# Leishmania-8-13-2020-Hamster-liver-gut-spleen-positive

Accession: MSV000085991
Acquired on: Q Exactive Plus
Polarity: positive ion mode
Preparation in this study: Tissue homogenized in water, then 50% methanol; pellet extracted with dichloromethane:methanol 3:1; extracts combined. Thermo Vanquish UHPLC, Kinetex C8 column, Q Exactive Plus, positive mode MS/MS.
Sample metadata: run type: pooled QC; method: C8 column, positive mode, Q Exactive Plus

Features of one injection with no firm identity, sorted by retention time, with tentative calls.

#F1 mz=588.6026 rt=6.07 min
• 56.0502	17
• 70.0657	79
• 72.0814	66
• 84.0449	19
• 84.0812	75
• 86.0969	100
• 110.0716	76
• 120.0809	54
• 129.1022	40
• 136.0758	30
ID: By mass alone: 120.0809 C8H10N+, 110.0716 C5H8N3+, 86.0969 C5H12N+, 84.0812 C5H10N+, 84.0449 C4H6NO+, 72.0814 C4H10N+, 70.0657 C4H8N+, 56.0502 C3H6N+.

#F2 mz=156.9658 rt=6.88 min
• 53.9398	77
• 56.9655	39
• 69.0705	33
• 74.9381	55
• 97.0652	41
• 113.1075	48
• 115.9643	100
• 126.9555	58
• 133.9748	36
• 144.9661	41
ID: Likely inorganic or metal-containing ion. (p = 0.80)

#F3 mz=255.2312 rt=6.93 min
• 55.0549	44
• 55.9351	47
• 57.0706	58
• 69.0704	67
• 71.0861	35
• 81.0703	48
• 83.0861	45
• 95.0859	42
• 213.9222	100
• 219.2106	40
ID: Composition C16H31O2+; not identified further. (p = 0.99).
Peak assignments: m/z 55.0549 C4H7+; m/z 57.0706 C4H9+ (C12H22O2 lost); m/z 69.0704 C5H9+ (C11H22O2 lost); m/z 71.0861 C5H11+ (C11H20O2 lost); m/z 81.0703 C6H9+ (C10H22O2 lost); m/z 83.0861 C6H11+ (C10H20O2 lost); m/z 95.0859 C7H11+ (C9H20O2 lost); m/z 219.2106 C16H27+ (2 H2O lost)

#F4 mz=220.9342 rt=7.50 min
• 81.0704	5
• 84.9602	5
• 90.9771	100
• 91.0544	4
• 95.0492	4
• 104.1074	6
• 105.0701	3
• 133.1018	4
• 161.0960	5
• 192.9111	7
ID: Unassigned.
